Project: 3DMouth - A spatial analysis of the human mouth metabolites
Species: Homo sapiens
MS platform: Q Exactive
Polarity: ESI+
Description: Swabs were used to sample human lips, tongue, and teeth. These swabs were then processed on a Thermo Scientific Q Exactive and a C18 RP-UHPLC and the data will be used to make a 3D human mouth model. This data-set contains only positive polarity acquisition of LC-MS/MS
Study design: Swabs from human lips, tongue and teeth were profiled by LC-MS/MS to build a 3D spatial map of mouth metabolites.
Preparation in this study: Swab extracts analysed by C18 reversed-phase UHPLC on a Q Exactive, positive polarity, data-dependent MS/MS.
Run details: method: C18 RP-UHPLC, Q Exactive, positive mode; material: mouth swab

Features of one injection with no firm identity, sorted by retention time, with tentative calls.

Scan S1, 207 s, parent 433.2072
(83.050, 81)[C5H7O+] (111.044, 144)[C6H7O2+] (127.075, 53)[C7H11O2+]
(129.055, 46)[C6H9O3+] (155.070, 1000)[C8H11O3+] (156.074, 101)
(173.081, 193)[C8H13O4+] (217.107, 147)[C10H17O5+] (389.180, 79)[C18H29O9+]
(433.206, 311)[C20H33O10+ (precursor)]
Call: Tentatively 1,4,7,14,17,20-hexaoxacyclohexacosane-8,13,21,26-tetrone, O=C1CCCCC(=O)OCCOCCOC(=O)CCCCC(=O)OCCOCCO1 (C20H32O10, [M+H]+). Likely class: Carboxylic acids and derivatives. Confidence 0.67.
Chance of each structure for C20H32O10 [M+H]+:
- 0.67 1,4,7,14,17,20-hexaoxacyclohexacosane-8,13,21,26-tetrone, O=C1CCCCC(=O)OCCOCCOC(=O)CCCCC(=O)OCCOCCO1
- 0.33 other

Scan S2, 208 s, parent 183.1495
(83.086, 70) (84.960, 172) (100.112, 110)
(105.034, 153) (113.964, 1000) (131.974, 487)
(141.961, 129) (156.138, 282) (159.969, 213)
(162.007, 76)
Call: Ion formula probably C10H19N2O+. A better scan would help confirm this. Much of the strong signal is not assigned to this ion.

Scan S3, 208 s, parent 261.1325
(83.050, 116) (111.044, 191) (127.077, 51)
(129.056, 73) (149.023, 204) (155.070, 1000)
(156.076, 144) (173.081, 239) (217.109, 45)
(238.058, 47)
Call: Likely magnesium adduct ion: MgC12H19N3O2+. Confidence 0.65.

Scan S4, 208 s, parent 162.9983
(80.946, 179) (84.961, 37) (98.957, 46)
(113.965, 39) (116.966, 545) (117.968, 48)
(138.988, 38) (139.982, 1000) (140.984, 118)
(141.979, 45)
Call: Likely inorganic or metal-containing ion. Confidence 0.80.

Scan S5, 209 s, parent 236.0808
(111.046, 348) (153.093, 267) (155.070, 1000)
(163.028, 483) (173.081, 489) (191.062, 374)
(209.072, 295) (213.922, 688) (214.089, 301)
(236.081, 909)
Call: By mass alone: 111.046 C6H7O2+.

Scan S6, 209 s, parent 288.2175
(90.977, 594) (114.093, 227)[C6H12NO+] (128.145, 379)[C8H18N+]
(140.070, 87)[C7H10NO2+] (155.072, 76)[C8H11O3+] (158.118, 392)[C8H16NO2+]
(220.938, 172) (242.211, 345)[C14H28NO2+] (243.219, 79)
(288.217, 1000)[C15H30NO4+ (precursor)]
Call: Ion formula C15H30NO4+; adduct and structure open. Likely class: Carboxylic acids and derivatives. A better scan would help confirm this. Confidence 0.98.

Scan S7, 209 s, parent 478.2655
(111.045, 56)[C6H7O2+] (113.148, 55) (140.069, 61)
(155.070, 823)[C8H11O3+] (159.019, 54) (165.035, 67)
(173.083, 222) (217.112, 96) (433.207, 1000)[C20H33O10+]
(434.218, 225)
Call: Ion formula probably C22H40NO10+. Another ion of the same compound would help confirm this. Confidence 0.54.

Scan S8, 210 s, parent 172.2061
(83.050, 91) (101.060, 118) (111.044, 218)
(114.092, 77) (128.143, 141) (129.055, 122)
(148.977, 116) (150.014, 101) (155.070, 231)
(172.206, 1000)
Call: Ion formula probably C11H26N+. The call may need more than this one scan.

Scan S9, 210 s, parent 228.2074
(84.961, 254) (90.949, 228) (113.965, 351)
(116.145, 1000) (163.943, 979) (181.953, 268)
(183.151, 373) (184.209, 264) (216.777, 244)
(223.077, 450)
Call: Mass differences fit C2H7N to 183.151. By mass alone: 116.145 C7H18N+.

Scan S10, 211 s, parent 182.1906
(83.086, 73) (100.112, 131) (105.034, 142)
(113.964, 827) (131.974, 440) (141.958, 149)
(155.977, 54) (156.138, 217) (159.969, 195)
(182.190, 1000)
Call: Ion formula C12H24N+; adduct and structure open. Much of the strong signal is not assigned to this ion.

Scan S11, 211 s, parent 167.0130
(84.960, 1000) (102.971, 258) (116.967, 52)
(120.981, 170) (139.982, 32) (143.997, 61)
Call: Likely inorganic or metal-containing ion. Confidence 0.80.

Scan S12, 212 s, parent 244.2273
(83.086, 37)[C6H11+] (114.092, 789)[C6H12NO+] (115.095, 33)
(116.145, 26) (128.143, 123)[C8H18N+] (155.070, 35)
(158.118, 179)[C8H16NO2+] (198.222, 692)[C13H28N+] (199.225, 113)
(244.227, 1000)[C14H30NO2+ (precursor)]
Call: C14H30NO2+; most likely C14H29NO2 as [M+H]+. No structure assigned. Likely class: Carboxylic acids and derivatives. A better scan would help confirm this. Confidence 0.88.

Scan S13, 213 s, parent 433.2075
(83.050, 70)[C5H7O+] (111.044, 152)[C6H7O2+] (127.075, 53)[C7H11O2+]
(129.055, 49)[C6H9O3+] (155.070, 1000)[C8H11O3+] (156.074, 98)
(173.081, 203)[C8H13O4+] (217.107, 149)[C10H17O5+] (389.180, 77)[C18H29O9+]
(433.207, 315)[C20H33O10+ (precursor)]
Call: Tentatively 1,4,7,14,17,20-hexaoxacyclohexacosane-8,13,21,26-tetrone, O=C1CCCCC(=O)OCCOCCOC(=O)CCCCC(=O)OCCOCCO1 (C20H32O10, [M+H]+). Likely class: Carboxylic acids and derivatives. Confidence 0.67.
Chance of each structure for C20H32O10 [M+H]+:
- 0.67 1,4,7,14,17,20-hexaoxacyclohexacosane-8,13,21,26-tetrone, O=C1CCCCC(=O)OCCOCCOC(=O)CCCCC(=O)OCCOCCO1
- 0.33 other

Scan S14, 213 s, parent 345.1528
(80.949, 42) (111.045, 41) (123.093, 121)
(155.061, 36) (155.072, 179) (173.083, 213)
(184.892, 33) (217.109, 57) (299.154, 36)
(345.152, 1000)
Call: Ion formula probably C16H25O8+. A better scan would help confirm this.

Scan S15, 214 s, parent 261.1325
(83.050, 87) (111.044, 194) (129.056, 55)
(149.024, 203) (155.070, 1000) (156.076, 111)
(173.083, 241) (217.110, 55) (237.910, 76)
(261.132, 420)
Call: Likely magnesium adduct ion: MgC12H19N3O2+. Confidence 0.65.

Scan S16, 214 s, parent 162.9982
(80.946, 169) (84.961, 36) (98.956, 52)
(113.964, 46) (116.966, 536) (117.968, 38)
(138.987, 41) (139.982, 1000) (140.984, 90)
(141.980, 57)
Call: Likely inorganic or metal-containing ion. Confidence 0.80.

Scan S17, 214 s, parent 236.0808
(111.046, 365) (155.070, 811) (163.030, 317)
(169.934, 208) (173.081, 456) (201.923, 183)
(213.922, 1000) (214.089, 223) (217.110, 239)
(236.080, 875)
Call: By mass alone: 111.046 C6H7O2+.

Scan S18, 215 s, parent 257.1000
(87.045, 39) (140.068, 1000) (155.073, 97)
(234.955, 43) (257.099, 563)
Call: Ion formula C10H18NaO6+; adduct and structure open. Another ion of the same compound would help confirm this. Much of the strong signal is not assigned to this ion.

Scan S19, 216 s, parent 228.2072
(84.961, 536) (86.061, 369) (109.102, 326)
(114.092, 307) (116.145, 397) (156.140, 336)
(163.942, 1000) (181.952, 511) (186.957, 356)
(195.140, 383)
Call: Ion formula probably C12H26N3O+. The call may need more than this one scan.

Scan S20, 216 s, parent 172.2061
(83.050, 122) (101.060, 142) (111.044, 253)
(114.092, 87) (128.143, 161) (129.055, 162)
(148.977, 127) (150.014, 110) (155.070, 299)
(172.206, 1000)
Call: Ion formula probably C11H26N+. The call may need more than this one scan. Much of the strong signal is not assigned to this ion.

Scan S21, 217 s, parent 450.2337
(83.050, 59)[C5H7O+] (111.044, 108)[C6H7O2+] (127.077, 33)
(155.070, 1000)[C8H11O3+] (156.074, 84) (173.081, 206)[C8H13O4+]
(217.107, 163)[C10H17O5+] (389.181, 89)[C18H29O9+] (433.207, 665)[C20H33O10+]
(434.210, 207)
Call: [M+NH4]+ of C20H32O10, probably 1,4,7,14,17,20-hexaoxacyclohexacosane-8,13,21,26-tetrone, O=C1CCCCC(=O)OCCOCCOC(=O)CCCCC(=O)OCCOCCO1. Confidence 0.74.
Chance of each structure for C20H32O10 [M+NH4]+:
- 0.74 1,4,7,14,17,20-hexaoxacyclohexacosane-8,13,21,26-tetrone, O=C1CCCCC(=O)OCCOCCOC(=O)CCCCC(=O)OCCOCCO1
- 0.26 other

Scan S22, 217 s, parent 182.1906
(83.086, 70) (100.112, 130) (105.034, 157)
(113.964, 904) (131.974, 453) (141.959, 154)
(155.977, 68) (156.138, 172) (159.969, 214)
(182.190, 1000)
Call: Ion formula C12H24N+; adduct and structure open. Much of the strong signal is not assigned to this ion.

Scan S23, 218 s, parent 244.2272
(83.087, 107)[C6H11+] (114.092, 850)[C6H12NO+] (114.129, 26)
(115.097, 36) (128.143, 278)[C8H18N+] (155.072, 40)
(158.117, 197)[C8H16NO2+] (198.222, 469)[C13H28N+] (199.225, 85)
(244.227, 1000)[C14H30NO2+ (precursor)]
Call: C14H30NO2+; most likely C14H29NO2 as [M+H]+. No structure assigned. Likely class: Carboxylic acids and derivatives. A better scan would help confirm this. Confidence 0.92.

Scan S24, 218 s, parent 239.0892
(84.961, 54) (89.061, 323)[C4H9O2+] (95.087, 59)[C7H11+]
(123.082, 58)[C8H11O+] (133.088, 217)[C6H13O3+] (194.946, 68)
(195.125, 149) (217.963, 58) (234.964, 46)
(239.089, 1000)[C10H16NaO5+ (precursor)]
Call: Tentatively Lactone G (AA-DEG), O=C1CCCCC(=O)OCCOCCO1 (C10H16O5, [M+Na]+). Another ion of the same compound would help confirm this. Confidence 0.58.

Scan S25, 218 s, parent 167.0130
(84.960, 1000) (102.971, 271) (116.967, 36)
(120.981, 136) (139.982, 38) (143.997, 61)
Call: Likely inorganic or metal-containing ion. Confidence 0.80.

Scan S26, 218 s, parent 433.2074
(83.050, 68)[C5H7O+] (111.044, 153)[C6H7O2+] (127.075, 42)[C7H11O2+]
(129.055, 49)[C6H9O3+] (155.070, 1000)[C8H11O3+] (156.074, 98)
(173.081, 208)[C8H13O4+] (217.107, 142)[C10H17O5+] (389.180, 81)[C18H29O9+]
(433.206, 281)[C20H33O10+ (precursor)]
Call: Tentatively 1,4,7,14,17,20-hexaoxacyclohexacosane-8,13,21,26-tetrone, O=C1CCCCC(=O)OCCOCCOC(=O)CCCCC(=O)OCCOCCO1 (C20H32O10, [M+H]+). Likely class: Carboxylic acids and derivatives. Confidence 0.67.
Chance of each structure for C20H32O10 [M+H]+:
- 0.67 1,4,7,14,17,20-hexaoxacyclohexacosane-8,13,21,26-tetrone, O=C1CCCCC(=O)OCCOCCOC(=O)CCCCC(=O)OCCOCCO1
- 0.33 other

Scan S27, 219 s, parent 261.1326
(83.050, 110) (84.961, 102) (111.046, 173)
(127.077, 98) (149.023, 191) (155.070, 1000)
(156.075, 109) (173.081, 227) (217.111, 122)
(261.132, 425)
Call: Likely magnesium adduct ion: MgC12H19N3O2+. Confidence 0.65.

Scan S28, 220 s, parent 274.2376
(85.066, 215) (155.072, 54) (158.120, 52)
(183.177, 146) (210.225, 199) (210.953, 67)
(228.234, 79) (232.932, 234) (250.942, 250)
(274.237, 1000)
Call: Ion formula probably C15H32NO3+. A better scan would help confirm this.

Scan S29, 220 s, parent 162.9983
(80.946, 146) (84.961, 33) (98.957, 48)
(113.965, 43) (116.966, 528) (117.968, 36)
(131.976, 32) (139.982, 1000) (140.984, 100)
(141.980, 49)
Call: Likely inorganic or metal-containing ion. Confidence 0.80.

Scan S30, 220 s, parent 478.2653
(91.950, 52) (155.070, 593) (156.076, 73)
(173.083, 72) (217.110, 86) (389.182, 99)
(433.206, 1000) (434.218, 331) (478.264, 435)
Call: Candidate ion formulas, none certain: C22H40NO10+ (87% of fragment height). Mass differences fit C2H7N to 433.206.

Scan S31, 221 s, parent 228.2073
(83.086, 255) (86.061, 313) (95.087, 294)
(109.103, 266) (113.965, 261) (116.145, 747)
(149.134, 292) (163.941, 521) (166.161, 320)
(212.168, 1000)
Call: By mass alone: 166.161 C11H20N+, 116.145 C7H18N+, 109.103 C8H13+, 95.087 C7H11+, 86.061 C4H8NO+, 83.086 C6H11+.

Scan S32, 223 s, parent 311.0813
(87.045, 89)[C4H7O2+] (92.051, 68)[C6H6N+] (108.045, 305)[C6H6NO+]
(156.011, 485)[C6H6NO2S+] (156.077, 652)[C6H10N3O2+] (245.106, 70)[C12H13N4O2+]
(248.904, 151) (266.915, 68) (288.931, 75)
(311.080, 1000)[C12H15N4O4S+ (precursor)]
Call: Tentatively Sulfadimethoxine, COc1cc(NS(=O)(=O)c2ccc(N)cc2)nc(OC)n1 (C12H14N4O4S, [M+H]+). Likely class: Benzene and substituted derivatives. Confidence 0.55.
Chance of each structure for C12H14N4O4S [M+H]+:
- 0.55 Sulfadimethoxine, COc1cc(NS(=O)(=O)c2ccc(N)cc2)nc(OC)n1
- 0.26 sulphamoprine, COc1cc(OC)nc(NS(=O)(=O)c2ccc(N)cc2)n1
- 0.09 Sulfadoxine, COc1ncnc(NS(=O)(=O)c2ccc(N)cc2)c1OC
- 0.10 other

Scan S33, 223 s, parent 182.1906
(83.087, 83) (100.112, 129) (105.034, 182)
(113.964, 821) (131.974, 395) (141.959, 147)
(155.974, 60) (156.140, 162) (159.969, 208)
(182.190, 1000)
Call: Ion formula C12H24N+; adduct and structure open. Much of the strong signal is not assigned to this ion.

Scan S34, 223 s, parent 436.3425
(133.891, 43) (140.070, 73) (149.023, 1000)[C8H5O3+]
(150.028, 146) (155.072, 205)[C8H11O3+] (156.075, 58)
(157.077, 63) (167.035, 88)[C8H7O4+] (274.302, 39)
(281.315, 38)
Call: C26H46NO4+; most likely C26H42O4 as [M+NH4]+. No structure assigned. Likely class: Benzene and substituted derivatives. A better scan would help confirm this. Confidence 0.78.
Chance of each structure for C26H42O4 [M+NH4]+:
- 0.07 Dinonyl phthalate, CCCCCCCCCOC(=O)c1ccccc1C(=O)OCCCCCCCCC
- 0.03 dinonan-2-yl benzene-1,3-dicarboxylate, CCCCCCCC(C)OC(=O)c1cccc(C(=O)OC(C)CCCCCCC)c1
- 0.90 other
